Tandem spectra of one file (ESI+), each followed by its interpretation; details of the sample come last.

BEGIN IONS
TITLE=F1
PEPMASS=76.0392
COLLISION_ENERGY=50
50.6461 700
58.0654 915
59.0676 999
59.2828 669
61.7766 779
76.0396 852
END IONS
Tentative composition C2H6NO2+. Some main peaks are unassigned, so the spectrum may be mixed. It comes off at 898 s.

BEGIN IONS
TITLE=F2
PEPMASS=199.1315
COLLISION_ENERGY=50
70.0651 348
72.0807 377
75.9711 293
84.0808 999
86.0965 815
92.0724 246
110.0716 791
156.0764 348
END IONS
Fragments with one fitting formula: 156.0764 C6H10N3O2+, 110.0716 C5H8N3+. Commonly read as 110.0716 (histidine immonium), though other structures fit. It comes off at 897 s.

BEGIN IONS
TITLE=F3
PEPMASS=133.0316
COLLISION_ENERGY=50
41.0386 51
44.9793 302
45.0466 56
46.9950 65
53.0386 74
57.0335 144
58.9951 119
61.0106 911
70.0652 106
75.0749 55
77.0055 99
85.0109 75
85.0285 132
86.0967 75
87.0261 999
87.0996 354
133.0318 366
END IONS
Neutral losses: CH2O2 to 87.0261. Fragments with one fitting formula: 85.0285 C4H5O2+, 57.0335 C3H5O+, 53.0386 C4H5+, 41.0386 C3H5+. The spectrum may be mixed. It comes off at 900 s.

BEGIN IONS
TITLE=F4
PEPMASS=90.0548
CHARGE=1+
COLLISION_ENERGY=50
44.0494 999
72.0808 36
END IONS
[M+H]+ of C3H7NO2; best candidate, uncertain: Alanine, CC(N)C(=O)O. Likely class: Carboxylic acids and derivatives. It comes off at 900 s.
Fragment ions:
  44.0494 C2H6N+ (CH2O2 lost)
Candidates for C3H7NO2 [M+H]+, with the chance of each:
  Alanine, CC(N)C(=O)O: 0.51
  Sarcosine, CNCC(=O)O: 0.13
  not listed: 0.36

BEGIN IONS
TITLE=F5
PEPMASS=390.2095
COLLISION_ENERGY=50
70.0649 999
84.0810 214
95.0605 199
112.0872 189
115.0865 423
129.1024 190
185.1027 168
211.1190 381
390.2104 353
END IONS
Ion C14H28N7O6+, likely [M+H]+ of C14H27N7O6; structure open. It comes off at 898 s.
Fragment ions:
  390.2104 C14H28N7O6+ precursor
  211.1190 C9H15N4O2+
  185.1027 C7H13N4O2+
  129.1024 C6H13N2O+
  115.0865 C5H11N2O+
  112.0872 C5H10N3+
  95.0605 C5H7N2+
  84.0810 C5H10N+
  70.0649 C4H8N+

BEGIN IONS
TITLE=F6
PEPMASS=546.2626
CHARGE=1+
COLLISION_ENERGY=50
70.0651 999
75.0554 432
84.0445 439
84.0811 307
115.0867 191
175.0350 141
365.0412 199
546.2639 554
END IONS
Ion C20H36N9O9+, likely [M+H]+ of C20H35N9O9; structure open. It comes off at 898 s.
Fragment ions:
  546.2639 C20H36N9O9+ precursor
  175.0350 C5H7N2O5+
  115.0867 C5H11N2O+
  84.0811 C5H10N+
  84.0445 C4H6NO+
  75.0554 C2H7N2O+
  70.0651 C4H8N+

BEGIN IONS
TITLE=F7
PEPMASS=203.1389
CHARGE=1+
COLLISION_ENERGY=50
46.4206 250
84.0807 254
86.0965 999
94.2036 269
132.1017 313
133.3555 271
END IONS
Ion C9H19N2O3+, likely [M+H]+ of C9H18N2O3; structure open. Likely class: Carboxylic acids and derivatives. It comes off at 899 s.
Fragment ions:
  132.1017 C6H14NO2+ (C3H5NO lost)
  86.0965 C5H12N+
  84.0807 C5H10N+
Candidates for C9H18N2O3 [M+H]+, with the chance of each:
  Ala-Leu, CC(C)CC(NC(=O)C(C)N)C(=O)O: 0.39
  Ala-Ile, CCC(C)C(NC(=O)C(C)N)C(=O)O: 0.10
  not listed: 0.51

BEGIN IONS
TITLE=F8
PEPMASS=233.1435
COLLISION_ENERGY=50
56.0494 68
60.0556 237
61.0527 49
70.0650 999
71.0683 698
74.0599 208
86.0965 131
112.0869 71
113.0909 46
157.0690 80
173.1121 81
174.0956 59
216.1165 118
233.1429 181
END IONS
[M+H]+ of C8H17N5O3; a weak lead is Arginylglycine, N=C(N)NCCCC(N)C(=O)NCC(=O)O or something close to it. The selected precursor is its M+1 isotope peak. It comes off at 900 s.

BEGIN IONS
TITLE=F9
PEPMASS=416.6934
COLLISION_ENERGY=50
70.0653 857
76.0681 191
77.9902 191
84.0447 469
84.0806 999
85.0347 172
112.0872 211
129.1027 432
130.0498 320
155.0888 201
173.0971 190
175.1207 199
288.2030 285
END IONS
Fragments with one fitting formula: 130.0498 C5H8NO3+, 112.0872 C5H10N3+, 84.0806 C5H10N+, 84.0447 C4H6NO+, 70.0653 C4H8N+. Commonly read as 84.0806 (lysine or pipecolate immonium), 84.0447 (glutamate or glutamine fragment), 70.0653 (proline immonium), though other structures fit. The spectrum may be mixed. It comes off at 900 s.

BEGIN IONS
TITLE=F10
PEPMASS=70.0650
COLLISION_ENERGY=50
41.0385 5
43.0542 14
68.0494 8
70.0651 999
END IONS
Ion formula C4H8N+; adduct and structure open. It comes off at 896 s.
Fragment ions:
  70.0651 C4H8N+ precursor
  43.0542 C3H7+ (HCN lost)
  41.0385 C3H5+ (CH3N lost)

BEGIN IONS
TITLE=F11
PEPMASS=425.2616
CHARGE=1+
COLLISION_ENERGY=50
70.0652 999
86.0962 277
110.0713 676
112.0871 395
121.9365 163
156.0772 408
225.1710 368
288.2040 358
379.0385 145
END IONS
[M+H]+ of C18H32N8O4; a weak lead is CCC(C)C(NC(=O)C(N)CCCN=C(N)N)C(=O)NC(Cc1cnc[nH]1)C(=O)O or something close to it. Likely class: Polypeptides. It comes off at 900 s.
Fragment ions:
  225.1710 C11H21N4O+
  156.0772 C6H10N3O2+
  112.0871 C5H10N3+
  110.0713 C5H8N3+
  86.0962 C5H12N+
  70.0652 C4H8N+

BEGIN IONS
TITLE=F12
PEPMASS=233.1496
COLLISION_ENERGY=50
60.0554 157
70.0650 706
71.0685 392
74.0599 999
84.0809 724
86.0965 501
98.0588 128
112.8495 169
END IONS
Fragments with one fitting formula: 86.0965 C5H12N+, 84.0809 C5H10N+, 74.0599 C3H8NO+, 70.0650 C4H8N+. Commonly read as 86.0965 (leucine or isoleucine immonium), 84.0809 (lysine or pipecolate immonium), 70.0650 (proline immonium), though other structures fit. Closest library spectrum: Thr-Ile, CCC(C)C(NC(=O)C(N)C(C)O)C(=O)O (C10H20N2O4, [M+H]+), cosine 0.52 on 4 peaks; too weak to name it. It comes off at 898 s.

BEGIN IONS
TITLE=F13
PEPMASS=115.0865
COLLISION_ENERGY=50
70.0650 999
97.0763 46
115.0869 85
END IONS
Ion formula C5H11N2O+; adduct and structure open. Likely class: Carboxylic acids and derivatives. It comes off at 900 s.
Fragment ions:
  115.0869 C5H11N2O+ precursor
  97.0763 C5H9N2+ (H2O lost)
  70.0650 C4H8N+ (CH3NO lost)
Candidates, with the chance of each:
  3-aminopiperidin-2-one, NC1CCCNC1=O as [M+H]+: 0.14
  Ornithine, NCCCC(N)C(=O)O as [M+H-H2O]+: 0.14
  prolinamide, NC(=O)C1CCCN1 as [M+H]+: 0.07
  not listed: 0.65

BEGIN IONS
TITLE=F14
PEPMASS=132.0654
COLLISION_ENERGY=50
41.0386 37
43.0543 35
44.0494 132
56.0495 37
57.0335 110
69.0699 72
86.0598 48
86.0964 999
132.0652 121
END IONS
Ion formula C5H10NO3+; adduct and structure open. Some main peaks are unassigned, so the spectrum may be mixed. The spectrum may be mixed. It comes off at 899 s.

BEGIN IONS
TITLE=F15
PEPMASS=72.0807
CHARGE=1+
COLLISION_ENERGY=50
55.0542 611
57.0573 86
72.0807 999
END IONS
Ion formula C4H10N+; adduct and structure open. Possibly formed in the source. It comes off at 896 s.
Fragment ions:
  72.0807 C4H10N+ precursor
  55.0542 C4H7+ (NH3 lost)

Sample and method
Organism: Escherichia coli
Instrument: Thermo Orbitrap Exploris 240
Treatment: untreated growth control
Time: 2 h
Material: culture supernatant
Strain: clinical isolate
Study: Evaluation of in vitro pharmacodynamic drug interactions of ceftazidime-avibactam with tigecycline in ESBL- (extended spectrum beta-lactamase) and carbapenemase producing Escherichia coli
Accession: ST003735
